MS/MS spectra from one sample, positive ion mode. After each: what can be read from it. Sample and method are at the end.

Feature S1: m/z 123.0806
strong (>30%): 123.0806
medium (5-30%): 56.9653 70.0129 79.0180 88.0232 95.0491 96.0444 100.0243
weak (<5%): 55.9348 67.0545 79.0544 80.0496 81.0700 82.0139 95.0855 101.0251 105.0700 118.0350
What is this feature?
Likely formula C8H10O ([M+H]+, ion C8H11O+). Elutes at 2.3 min.

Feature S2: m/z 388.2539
strong (>30%): 89.0597 [C4H9O2+] 133.0862 [C6H13O3+]
medium (5-30%): 177.1123 [C8H17O4+] 371.2274 [C16H35O9+ (NH3 lost)]
weak (<5%): 87.0441 90.0630 131.0705 134.0894 178.1156 221.1384 283.1750 327.2014 372.2308
What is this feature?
[M+NH4]+ of C16H34O9, probably Octaethylene glycol, OCCOCCOCCOCCOCCOCCOCCOCCO. Likely class: Organooxygen compounds. Confidence 0.90. Elutes at 2.4 min.
Structure candidates for C16H34O9 [M+NH4]+, most likely first: 0.90 Octaethylene glycol, OCCOCCOCCOCCOCCOCCOCCOCCO | 0.10 something else

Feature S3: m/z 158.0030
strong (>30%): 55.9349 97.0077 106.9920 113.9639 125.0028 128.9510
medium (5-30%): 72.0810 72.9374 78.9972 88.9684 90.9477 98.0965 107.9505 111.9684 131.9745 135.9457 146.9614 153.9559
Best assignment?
Probably not a sample metabolite as such: iron adduct ion, FeC5H10O2+. This scan alone may not settle the call. Confidence 0.95. Elutes at 2.5 min.

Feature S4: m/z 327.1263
strong (>30%): 69.0702 [C5H9+]
medium (5-30%): 55.0547 [C4H7+] 70.0654 [C4H8N+] 70.0735 89.0597 111.1170 [C8H15+] 120.0810 [C8H10N+] 257.1198 [C19H15N+•] 275.1305 280.0888 [C18H15ClN+ (CH5NO lost)] 281.0926 282.0858 292.0889 [C19H15ClN+ (H2O + NH3 lost)] 309.1153 [C19H18ClN2+ (H2O lost)] 310.0994 [C19H17ClNO+ (NH3 lost)] 310.1187 311.1141 327.1254 [precursor]
Annotation?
Likely formula C19H19ClN2O ([M+H]+, ion C19H20ClN2O+). Likely class: Benzazepines. This scan alone may not settle the call. Confidence 0.90. Elutes at 2.5 min.
Structure candidates for C19H19ClN2O [M+H]+, most likely first: 0.09 OC1Cc2cccnc2C(=C2CCNCC2)c2ccc(Cl)cc21 | 0.08 OC1Cc2cc(Cl)ccc2C(=C2CCNCC2)c2ncccc21 | 0.03 [O-][n+]1cccc2c1C(=C1CCNCC1)c1ccc(Cl)cc1CC2 | 0.03 OC1(C2CCNCC2)c2ccc(Cl)cc2C=Cc2cccnc21 | 0.77 something else

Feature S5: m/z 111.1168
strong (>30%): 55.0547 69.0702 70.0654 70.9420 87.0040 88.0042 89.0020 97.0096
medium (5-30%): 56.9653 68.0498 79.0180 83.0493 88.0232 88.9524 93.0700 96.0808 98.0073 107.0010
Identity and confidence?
Precursor loses C3H6 to 69.0702, C4H8 to 55.0547. Small ions: 69.0702 C5H9+, 55.0547 C4H7+. Elutes at 2.5 min.

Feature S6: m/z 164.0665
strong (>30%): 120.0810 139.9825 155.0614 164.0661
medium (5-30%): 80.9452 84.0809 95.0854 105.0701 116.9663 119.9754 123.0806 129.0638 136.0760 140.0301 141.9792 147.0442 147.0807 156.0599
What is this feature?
Small ions: 105.0701 C8H9+, 95.0854 C7H11+, 84.0809 C5H10N+. Elutes at 2.5 min.

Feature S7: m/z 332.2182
strong (>30%): 86.0965 [C5H12N+] 173.1287 [C8H17N2O2+] 201.1238 [C9H17N2O3+]
medium (5-30%): 60.0449 [C2H6NO+] 70.0655 [C4H8N+] 84.0809 [C5H10N+] 87.0554 [C3H7N2O+] 120.0810 [C8H10N+] 123.0444 [C7H7O2+] 128.1071 [C7H14NO+] 132.1022 [C6H14NO2+] 145.0652 [C10H9O+] 149.0599 [C9H9O2+] 174.1322 187.0759 219.1339 [C9H19N2O4+] 279.1014 297.1120
What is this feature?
[M+H]+ of C15H29N3O5; a weak lead is Ser-Ile-Ile, CCC(C)C(NC(=O)C(NC(=O)C(N)CO)C(C)CC)C(=O)O or something close to it. Likely class: Carboxylic acids and derivatives. Confidence 0.51. Elutes at 2.6 min.
Structure candidates for C15H29N3O5 [M+H]+, most likely first: 0.09 Ser-Ile-Ile, CCC(C)C(NC(=O)C(NC(=O)C(N)CO)C(C)CC)C(=O)O | 0.04 Ser-Leu-Leu, CC(C)CC(NC(=O)C(CC(C)C)NC(=O)C(N)CO)C(=O)O | 0.03 Ser-Ile-Leu, CCC(C)C(NC(=O)C(N)CO)C(=O)NC(CC(C)C)C(=O)O | 0.84 something else

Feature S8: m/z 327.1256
strong (>30%): 257.1199 [C19H15N+•] 275.1302 [C19H17NO+•] 280.0887 [C18H15ClN+ (CH5NO lost)] 292.0887 [C19H15ClN+ (H2O + NH3 lost)] 309.1153 [C19H18ClN2+ (H2O lost)] 327.1256 [precursor]
medium (5-30%): 70.0654 [C4H8N+] 89.0597 258.1231 277.0652 [C18H12ClN+•] 281.0919 282.0854 293.0921 294.0851 298.0995 [C18H17ClNO+ (CH3N lost)] 310.0988 [C19H17ClNO+ (NH3 lost)] 310.1181 311.1131
Best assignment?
[M+H]+ of C19H19ClN2O; a weak lead is OC1Cc2cccnc2C(=C2CCNCC2)c2ccc(Cl)cc21 or something close to it. Likely class: Benzazepines. Confidence 0.51. Elutes at 2.6 min.
Structure candidates for C19H19ClN2O [M+H]+, most likely first: 0.11 OC1Cc2cccnc2C(=C2CCNCC2)c2ccc(Cl)cc21 | 0.09 OC1Cc2cc(Cl)ccc2C(=C2CCNCC2)c2ncccc21 | 0.04 [O-][n+]1cccc2c1C(=C1CCNCC1)c1ccc(Cl)cc1CC2 | 0.03 OC1(C2CCNCC2)c2ccc(Cl)cc2C=Cc2cccnc21 | 0.73 something else

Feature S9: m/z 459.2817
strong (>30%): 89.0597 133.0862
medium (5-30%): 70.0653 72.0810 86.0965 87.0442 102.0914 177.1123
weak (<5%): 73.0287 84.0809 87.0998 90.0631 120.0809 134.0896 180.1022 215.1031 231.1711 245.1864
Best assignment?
Small ions: 133.0862 C6H13O3+, 102.0914 C5H12NO+, 89.0597 C4H9O2+, 87.0442 C4H7O2+, 86.0965 C5H12N+, 72.0810 C4H10N+, 70.0653 C4H8N+. Possible markers: 133.0862 (polyethylene glycol unit), 89.0597 (polyethylene glycol unit), 86.0965 (leucine or isoleucine immonium). Formula candidates: C21H39N4O7+ 0.12. Elutes at 2.8 min.

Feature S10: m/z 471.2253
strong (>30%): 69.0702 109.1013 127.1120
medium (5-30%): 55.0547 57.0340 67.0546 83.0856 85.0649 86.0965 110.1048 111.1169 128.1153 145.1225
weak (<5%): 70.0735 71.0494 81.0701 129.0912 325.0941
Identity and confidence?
Small ions: 145.1225 C8H17O2+, 127.1120 C8H15O+, 111.1169 C8H15+, 109.1013 C8H13+, 86.0965 C5H12N+, 85.0649 C5H9O+, 83.0856 C6H11+, 69.0702 C5H9+, 67.0546 C5H7+, 57.0340 C3H5O+, 55.0547 C4H7+. Formula candidates: C27H32N2NaO4+ 0.09. Elutes at 3.0 min.

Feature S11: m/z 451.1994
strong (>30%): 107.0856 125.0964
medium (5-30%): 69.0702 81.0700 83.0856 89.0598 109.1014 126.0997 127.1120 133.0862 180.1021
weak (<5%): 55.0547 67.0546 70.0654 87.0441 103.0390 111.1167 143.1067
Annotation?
Small ions: 133.0862 C6H13O3+, 127.1120 C8H15O+, 125.0964 C8H13O+, 109.1014 C8H13+, 107.0856 C8H11+, 89.0598 C4H9O2+, 83.0856 C6H11+, 81.0700 C6H9+, 69.0702 C5H9+. Possible markers: 89.0598 (polyethylene glycol unit). Formula candidates: C23H32ClN2O5+ 0.09. Elutes at 3.1 min.

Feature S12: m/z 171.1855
strong (>30%): 100.1121 [C6H14N+ (C4H9N lost)] 142.1467
medium (5-30%): 72.0446 72.0810 [C4H10N+ (C6H13N lost)] 86.0965 [C5H12N+ (C5H11N lost)] 88.9526 89.0709 101.1155 111.0806 113.1074 [C6H13N2+ (C4H10 lost)] 128.1435 [C8H18N+ (C2H5N lost)] 130.9666 143.1499 148.9773 150.0142 171.1856 [precursor]
weak (<5%): 83.0856 [C6H11+ (C4H12N2 lost)] 109.1013
What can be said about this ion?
Likely formula C10H22N2 ([M+H]+, ion C10H23N2+). Confidence 0.88. Elutes at 3.2 min.
Structure candidates for C10H22N2 [M+H]+, most likely first: 0.15 N,N,N',N'-tetraethylethene-1,2-diamine, CCN(C=CN(CC)CC)CC | 0.85 something else

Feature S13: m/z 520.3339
strong (>30%): 89.0597 [C4H9O2+] 133.0862 [C6H13O3+]
medium (5-30%): 70.0654 86.0965 87.0442 [C4H7O2+] 120.0810 177.1127 [C8H17O4+]
weak (<5%): 73.9393 84.0809 90.0629 117.0911 126.0917 131.0703 134.0897 180.1021 196.9991 221.1382 396.1504
What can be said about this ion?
Tentative composition C22H50NO12+. Confidence 0.79. Elutes at 3.2 min.

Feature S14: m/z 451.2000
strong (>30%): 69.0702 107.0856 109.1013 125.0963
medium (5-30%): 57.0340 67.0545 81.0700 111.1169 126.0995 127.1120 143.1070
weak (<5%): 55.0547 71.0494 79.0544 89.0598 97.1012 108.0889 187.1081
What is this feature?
Small ions: 143.1070 C8H15O2+, 127.1120 C8H15O+, 125.0963 C8H13O+, 111.1169 C8H15+, 109.1013 C8H13+, 107.0856 C8H11+, 81.0700 C6H9+, 69.0702 C5H9+, 67.0545 C5H7+, 57.0340 C3H5O+. Formula candidates: C20H35O9S+ 0.18. Elutes at 3.3 min.

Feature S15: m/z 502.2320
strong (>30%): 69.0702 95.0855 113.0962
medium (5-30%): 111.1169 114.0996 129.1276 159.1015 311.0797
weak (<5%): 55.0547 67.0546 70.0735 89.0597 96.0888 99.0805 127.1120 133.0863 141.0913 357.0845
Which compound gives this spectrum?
Small ions: 159.1015 C8H15O3+, 129.1276 C8H17O+, 113.0962 C7H13O+, 111.1169 C8H15+, 95.0855 C7H11+, 69.0702 C5H9+. Formula candidates: C20H40NO11S+ 0.16. Elutes at 3.3 min.

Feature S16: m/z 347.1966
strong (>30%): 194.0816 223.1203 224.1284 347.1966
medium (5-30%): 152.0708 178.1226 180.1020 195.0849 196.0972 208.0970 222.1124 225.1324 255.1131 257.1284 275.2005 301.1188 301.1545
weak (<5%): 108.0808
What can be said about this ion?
Precursor loses C2H6O to 301.1545. Formula candidates: C19H27N2O4+ 0.60. Top candidate: [M+H]+ of C19H26N2O4. If C19H27N2O4+: fragment formulas: 301.1545 C17H21N2O3+, 275.2005 C18H27O2+, 257.1284 C15H17N2O2+, 224.1284 C12H18NO3+, 222.1124 C12H16NO3+, 208.0970 C11H14NO3+, 196.0972 C10H14NO3+, 194.0816 C10H12NO3+, 180.1020 C10H14NO2+, 178.1226 C11H16NO+, 152.0708 C8H10NO2+, 108.0808 C7H10N+. Elutes at 3.4 min.

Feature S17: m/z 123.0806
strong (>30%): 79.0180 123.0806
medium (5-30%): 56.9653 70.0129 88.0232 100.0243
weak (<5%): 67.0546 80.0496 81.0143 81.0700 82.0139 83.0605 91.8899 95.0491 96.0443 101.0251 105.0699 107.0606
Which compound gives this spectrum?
Likely formula C8H10O ([M+H]+, ion C8H11O+). Elutes at 3.4 min.

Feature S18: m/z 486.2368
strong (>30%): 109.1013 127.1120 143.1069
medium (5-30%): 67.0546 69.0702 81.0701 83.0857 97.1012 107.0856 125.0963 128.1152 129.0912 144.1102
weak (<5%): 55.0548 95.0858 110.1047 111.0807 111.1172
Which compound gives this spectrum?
Small ions: 143.1069 C8H15O2+, 129.0912 C7H13O2+, 127.1120 C8H15O+, 125.0963 C8H13O+, 109.1013 C8H13+, 107.0856 C8H11+, 97.1012 C7H13+, 83.0857 C6H11+, 81.0701 C6H9+, 69.0702 C5H9+, 67.0546 C5H7+. Formula candidates: C20H40NO10S+ 0.27. Elutes at 3.4 min.

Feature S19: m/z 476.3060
strong (>30%): 89.0597 [C4H9O2+] 133.0861 [C6H13O3+] 151.0730 251.0887
medium (5-30%): 69.0701 [C5H9+] 86.0965 95.0857 [C7H11+] 166.0866 [C9H12NO2+] 177.1123 [C8H17O4+] 220.9728 251.1253 331.0461 459.1655
weak (<5%): 70.0653 85.0648 [C5H9O+] 233.0541 257.9546 468.5258
What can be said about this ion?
[M+NH4]+ of C20H42O11, probably decaethylene glycol, OCCOCCOCCOCCOCCOCCOCCOCCOCCOCCO. Confidence 0.79. Elutes at 3.4 min.
Structure candidates for C20H42O11 [M+NH4]+, most likely first: 0.79 decaethylene glycol, OCCOCCOCCOCCOCCOCCOCCOCCOCCOCCO | 0.21 something else

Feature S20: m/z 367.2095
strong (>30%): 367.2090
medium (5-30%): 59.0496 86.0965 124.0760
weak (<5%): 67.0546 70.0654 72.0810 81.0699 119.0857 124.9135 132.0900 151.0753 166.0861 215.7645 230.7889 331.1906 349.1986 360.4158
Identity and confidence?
Precursor loses H2O to 349.1986. Small ions: 124.0760 C7H10NO+, 119.0857 C9H11+, 86.0965 C5H12N+, 81.0699 C6H9+, 72.0810 C4H10N+, 70.0654 C4H8N+, 67.0546 C5H7+, 59.0496 C3H7O+. Possible markers: 86.0965 (leucine or isoleucine immonium), 70.0654 (proline immonium). Elutes at 3.5 min.

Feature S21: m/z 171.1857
strong (>30%): 100.1121 [C6H14N+ (C4H9N lost)] 142.1467
medium (5-30%): 72.0447 72.0810 [C4H10N+ (C6H13N lost)] 86.0965 [C5H12N+ (C5H11N lost)] 88.9526 89.0709 101.1156 113.1074 [C6H13N2+ (C4H10 lost)] 122.0194 130.9667 143.1499 148.9772 150.0143 171.1857 [precursor]
weak (<5%): 111.0806 125.0964 128.1437
What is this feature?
Likely formula C10H22N2 ([M+H]+, ion C10H23N2+). Confidence 0.88. Elutes at 3.5 min.
Structure candidates for C10H22N2 [M+H]+, most likely first: 0.15 N,N,N',N'-tetraethylethene-1,2-diamine, CCN(C=CN(CC)CC)CC | 0.85 something else

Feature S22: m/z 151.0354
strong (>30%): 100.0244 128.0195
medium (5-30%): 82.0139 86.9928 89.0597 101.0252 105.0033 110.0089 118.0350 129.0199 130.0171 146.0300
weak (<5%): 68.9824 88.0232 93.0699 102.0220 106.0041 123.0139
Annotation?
Probably not a sample metabolite as such: magnesium adduct ion, MgC5H7N2O2+. Confidence 0.79. Elutes at 3.6 min.

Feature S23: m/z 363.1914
strong (>30%): 257.1283 [C15H17N2O2+] 299.1390 [C17H19N2O3+ (C2H8O2 lost)]
medium (5-30%): 91.8900 109.0649 [C7H9O+] 148.0759 [C9H10NO+] 166.0865 [C9H12NO2+] 229.1336 [C14H17N2O+] 238.1071 [C12H16NO4+] 244.1206 258.1318 271.1444 [C16H19N2O2+ (C3H8O3 lost)] 273.1596 [C16H21N2O2+ (C3H6O3 lost)] 291.1949 [C18H27O3+ (CN2O2 lost)] 300.1244 300.1425 317.1497 [C17H21N2O4+ (C2H6O lost)] 345.1802 [C19H25N2O4+ (H2O lost)] 363.1909 [precursor]
What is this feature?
Likely formula C19H26N2O5 ([M+H]+, ion C19H27N2O5+). This scan alone may not settle the call. Confidence 0.81. Elutes at 3.7 min.

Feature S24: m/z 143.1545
strong (>30%): 84.9598 100.1121 [C6H14N+ (C2H5N lost)] 114.1153 121.9664
medium (5-30%): 72.0811 [C4H10N+ (C4H9N lost)] 79.0181 85.0761 [C4H9N2+ (C4H10 lost)] 88.0232 98.0965 [C6H12N+ (C2H7N lost)] 102.9703 103.9556 115.1187 120.0238 122.0194 143.1545 [precursor]
weak (<5%): 86.0966 [C5H12N+ (C3H7N lost)] 97.0077 98.0601
Annotation?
Likely formula C8H18N2 ([M+H]+, ion C8H19N2+). Confidence 0.73. Elutes at 3.7 min.

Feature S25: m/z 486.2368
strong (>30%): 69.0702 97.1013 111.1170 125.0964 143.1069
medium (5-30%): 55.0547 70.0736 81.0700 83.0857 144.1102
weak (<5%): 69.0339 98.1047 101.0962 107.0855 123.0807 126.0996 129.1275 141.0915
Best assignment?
Small ions: 143.1069 C8H15O2+, 125.0964 C8H13O+, 111.1170 C8H15+, 97.1013 C7H13+, 83.0857 C6H11+, 81.0700 C6H9+, 69.0702 C5H9+, 55.0547 C4H7+. Formula candidates: C20H40NO10S+ 0.22. Elutes at 3.8 min.
